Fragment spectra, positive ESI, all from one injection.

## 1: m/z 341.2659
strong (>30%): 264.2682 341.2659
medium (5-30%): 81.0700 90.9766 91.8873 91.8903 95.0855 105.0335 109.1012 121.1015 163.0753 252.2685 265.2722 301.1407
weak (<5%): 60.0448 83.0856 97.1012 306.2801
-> The ion is C18H38NaO4+. This ion alone may not settle the call. Elutes at 5.9 min.

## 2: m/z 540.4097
strong (>30%): 57.0703 [C4H9+] 71.0857 [C5H11+] 85.1012 [C6H13+] 89.0596 [C4H9O2+] 103.0389 [C4H7O3+] 133.0861 [C6H13O3+] 200.9526
medium (5-30%): 55.9193 59.0495 [C3H7O+] 64.9777 69.0702 [C5H9+] 73.0649 [C4H9O+] 87.0442 [C4H7O2+] 103.0753 [C5H11O2+] 110.1033 116.0061 131.0704 [C6H11O3+] 147.0654 [C6H11O4+] 147.1019 [C7H15O3+] 295.8389 327.2004 341.1825 343.2216 454.2012 466.7958
weak (<5%): 56.9032 102.0912 103.9612
-> [M+NH4]+ of C27H54O9; a weak lead is CCCCCCCCCCCCCOCCOCCOCCOCCOCCOCCOCC(=O)O or something close to it. Class: Carboxylic acids and derivatives. Elutes at 6.1 min.
Possible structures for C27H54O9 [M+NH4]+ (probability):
  CCCCCCCCCCCCCOCCOCCOCCOCCOCCOCCOCC(=O)O: 64%
  none of these: 36%

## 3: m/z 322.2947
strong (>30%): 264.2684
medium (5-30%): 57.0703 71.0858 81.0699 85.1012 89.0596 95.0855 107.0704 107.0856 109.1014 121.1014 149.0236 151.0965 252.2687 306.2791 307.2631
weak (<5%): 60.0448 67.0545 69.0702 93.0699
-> The ion is C17H40NO4+. A better scan would help confirm this. Elutes at 5.8 min.

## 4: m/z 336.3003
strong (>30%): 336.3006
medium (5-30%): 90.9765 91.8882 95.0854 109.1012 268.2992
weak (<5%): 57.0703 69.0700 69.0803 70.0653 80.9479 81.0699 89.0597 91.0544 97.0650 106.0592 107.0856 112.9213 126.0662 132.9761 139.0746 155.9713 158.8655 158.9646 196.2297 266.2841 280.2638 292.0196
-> Low-mass fragments fit 126.0662 C5H8N3O+, 109.1012 C8H13+, 107.0856 C8H11+, 97.0650 C6H9O+, 95.0854 C7H11+, 91.0544 C7H7+, 89.0597 C4H9O2+, 81.0699 C6H9+, 70.0653 C4H8N+, 69.0700 C5H9+, 57.0703 C4H9+. Often a marker: 91.0544 (benzyl or tropylium), 89.0597 (polyethylene glycol unit), 70.0653 (proline immonium); isomers are possible. Elutes at 5.6 min.

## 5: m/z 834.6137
strong (>30%): 71.0857 [C5H11+] 89.0597 [C4H9O2+] 133.0861 [C6H13O3+]
medium (5-30%): 57.0703 [C4H9+] 73.0650 [C4H9O+] 85.1012 [C6H13+] 87.0440 [C4H7O2+] 117.0911 [C6H13O2+] 177.1122 [C8H17O4+]
weak (<5%): 90.0630
-> Likely formula C41H84O15 ([M+NH4]+, ion C41H88NO15+). Class: Organooxygen compounds. Elutes at 6.1 min.
Possible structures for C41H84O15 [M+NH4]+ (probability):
  CCCCCCCCCCCCCOCCOCCOCCOCCOCCOCCOCCOCCOCCOCCOCCOCCOCCOCCO: 28%
  CC(C)CCCCCCCCCCOCCOCCOCCOCCOCCOCCOCCOCCOCCOCCOCCOCCOCCOCCO: 6%
  none of these: 66%

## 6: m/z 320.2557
strong (>30%): 320.2557 [precursor]
medium (5-30%): 57.0703 [C4H9+] 71.0857 [C5H11+] 85.1012 [C6H13+] 89.0596 133.0861 151.0965
weak (<5%): 58.0736 72.0891 86.1045 90.0630 97.0647 [C6H9O+] 97.1011 [C7H13+] 99.1168 [C7H15+] 107.0702 152.1000 184.8892 305.2679
-> Best ion formula, uncertain: C18H35NNaO2+. Elutes at 5.8 min.

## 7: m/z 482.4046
strong (>30%): 89.0596 133.0860
medium (5-30%): 57.0703 [C4H9+] 71.0857 [C5H11+] 85.1012 [C6H13+] 177.1121 283.1748 [C12H27O7+]
weak (<5%): 90.0630
-> Likely formula C25H52O7 ([M+NH4]+, ion C25H56NO7+). Class: Organooxygen compounds. Elutes at 6.3 min.
Possible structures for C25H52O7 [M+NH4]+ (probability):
  CCCCCCCCCCCCCOCCOCCOCCOCCOCCOCCO: 28%
  CCCCCCCCCCCC(C)OCCOCCOCCOCCOCCOCCO (in silico): 6%
  none of these: 66%

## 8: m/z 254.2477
strong (>30%): 69.0701 [C5H9+] 83.0855 [C6H11+] 97.1012 [C7H13+] 254.2477 [precursor]
medium (5-30%): 55.0547 [C4H7+] 57.0703 [C4H9+] 60.0448 [C2H6NO+] 67.0545 [C5H7+] 71.0858 [C5H11+] 81.0699 [C6H9+] 85.1011 [C6H13+] 87.0439 89.0596 93.0699 [C7H9+] 95.0855 [C7H11+] 97.0648 [C6H9O+] 100.0757 [C5H10NO+] 107.0853 [C8H11+] 109.1013 [C8H13+] 111.0804 [C7H11O+] 111.1169 [C8H15+] 114.0912 [C6H12NO+] 121.1012 [C9H13+] 123.1169 [C9H15+] 125.0963 [C8H13O+] 125.1326 [C9H17+] 135.1169 [C10H15+] 137.1327 [C10H17+] 139.1122 [C9H15O+] 149.1326 163.1480 185.8896 212.2375 [C14H30N+ (C2H2O lost)] 213.0371 219.2105 [C16H27+ (H2O + NH3 lost)] 237.2212 [C16H29O+ (NH3 lost)]
-> Likely formula C16H31NO ([M+H]+, ion C16H32NO+). Class: Fatty Acyls. Elutes at 6.0 min.

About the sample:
Organism or sample type: Homo sapiens
MS platform: Q Exactive
Preparation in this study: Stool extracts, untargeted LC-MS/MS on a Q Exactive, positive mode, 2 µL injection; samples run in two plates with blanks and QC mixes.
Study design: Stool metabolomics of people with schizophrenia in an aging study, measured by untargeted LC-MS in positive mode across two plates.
Material: stool
Clinical group: schizophrenia
Method: positive mode, Q Exactive
Data set: Schizophrenia and aging study
